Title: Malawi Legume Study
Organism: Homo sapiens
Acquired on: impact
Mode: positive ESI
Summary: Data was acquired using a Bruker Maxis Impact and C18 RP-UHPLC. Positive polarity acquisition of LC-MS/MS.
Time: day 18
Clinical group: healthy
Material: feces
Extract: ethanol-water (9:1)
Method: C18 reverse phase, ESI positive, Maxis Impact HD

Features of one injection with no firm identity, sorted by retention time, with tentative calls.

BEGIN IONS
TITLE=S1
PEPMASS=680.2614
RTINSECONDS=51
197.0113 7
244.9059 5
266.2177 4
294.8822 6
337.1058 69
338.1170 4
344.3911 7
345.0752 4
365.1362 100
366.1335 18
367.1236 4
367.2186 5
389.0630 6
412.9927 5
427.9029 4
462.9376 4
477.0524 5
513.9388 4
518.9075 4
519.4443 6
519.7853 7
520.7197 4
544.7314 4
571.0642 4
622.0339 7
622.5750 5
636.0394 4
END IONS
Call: Ranked ion formulas (unconfirmed): C38H38N3O9+ (score 0.12, explains 59%).

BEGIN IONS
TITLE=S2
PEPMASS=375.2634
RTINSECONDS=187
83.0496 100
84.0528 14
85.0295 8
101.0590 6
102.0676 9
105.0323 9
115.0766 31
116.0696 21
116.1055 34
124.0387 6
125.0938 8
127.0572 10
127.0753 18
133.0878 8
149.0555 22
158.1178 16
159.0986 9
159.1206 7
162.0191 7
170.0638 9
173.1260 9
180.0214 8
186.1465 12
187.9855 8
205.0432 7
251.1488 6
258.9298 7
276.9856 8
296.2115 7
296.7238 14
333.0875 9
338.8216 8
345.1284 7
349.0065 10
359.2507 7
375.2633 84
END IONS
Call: Low-mass fragments fit 158.1178 C8H16NO2+, 83.0496 C5H7O+.

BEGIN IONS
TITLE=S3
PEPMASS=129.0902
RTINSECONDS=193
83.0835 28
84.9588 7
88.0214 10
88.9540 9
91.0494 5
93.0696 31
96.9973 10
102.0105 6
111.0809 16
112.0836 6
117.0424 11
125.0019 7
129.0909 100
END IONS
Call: Neutral losses: 2 H2O to 93.0696. Low-mass fragments fit 111.0809 C7H11O+.

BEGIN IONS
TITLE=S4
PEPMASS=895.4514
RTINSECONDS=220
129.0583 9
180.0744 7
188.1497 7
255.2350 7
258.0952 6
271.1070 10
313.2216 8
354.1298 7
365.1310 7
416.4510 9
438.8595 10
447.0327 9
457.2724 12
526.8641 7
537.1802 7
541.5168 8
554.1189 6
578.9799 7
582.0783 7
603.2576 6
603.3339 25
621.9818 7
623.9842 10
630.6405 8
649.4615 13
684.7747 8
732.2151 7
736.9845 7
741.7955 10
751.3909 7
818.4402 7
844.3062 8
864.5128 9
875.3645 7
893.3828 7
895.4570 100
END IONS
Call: Tentative composition C40H72NaO20+. This ion alone may not settle the call.

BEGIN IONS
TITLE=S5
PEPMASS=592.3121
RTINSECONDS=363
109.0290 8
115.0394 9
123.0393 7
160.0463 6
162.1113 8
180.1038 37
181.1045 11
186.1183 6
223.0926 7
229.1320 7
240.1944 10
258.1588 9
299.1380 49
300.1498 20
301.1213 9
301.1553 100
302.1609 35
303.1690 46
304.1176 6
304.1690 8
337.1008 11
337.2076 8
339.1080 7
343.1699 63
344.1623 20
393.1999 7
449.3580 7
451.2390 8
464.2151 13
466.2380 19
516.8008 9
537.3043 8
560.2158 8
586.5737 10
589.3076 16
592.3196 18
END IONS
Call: Low-mass fragments fit 115.0394 C5H7O3+, 109.0290 C6H5O2+.

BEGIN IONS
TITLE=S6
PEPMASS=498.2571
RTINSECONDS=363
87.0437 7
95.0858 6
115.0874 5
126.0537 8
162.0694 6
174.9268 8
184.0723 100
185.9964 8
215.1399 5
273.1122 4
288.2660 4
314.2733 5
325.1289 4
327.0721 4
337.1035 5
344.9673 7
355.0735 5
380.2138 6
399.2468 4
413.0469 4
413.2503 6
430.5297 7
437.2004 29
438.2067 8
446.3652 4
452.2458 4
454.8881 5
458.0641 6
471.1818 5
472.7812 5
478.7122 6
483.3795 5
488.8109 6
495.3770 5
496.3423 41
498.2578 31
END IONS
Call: Low-mass fragments fit 115.0874 C5H11N2O+, 95.0858 C7H11+, 87.0437 C4H7O2+.

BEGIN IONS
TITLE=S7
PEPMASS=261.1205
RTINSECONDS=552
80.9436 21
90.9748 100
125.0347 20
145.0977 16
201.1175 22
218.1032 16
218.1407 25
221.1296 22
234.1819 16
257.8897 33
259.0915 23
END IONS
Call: Low-mass fragments fit 145.0977 C6H13N2O2+, 125.0347 C5H5N2O2+.
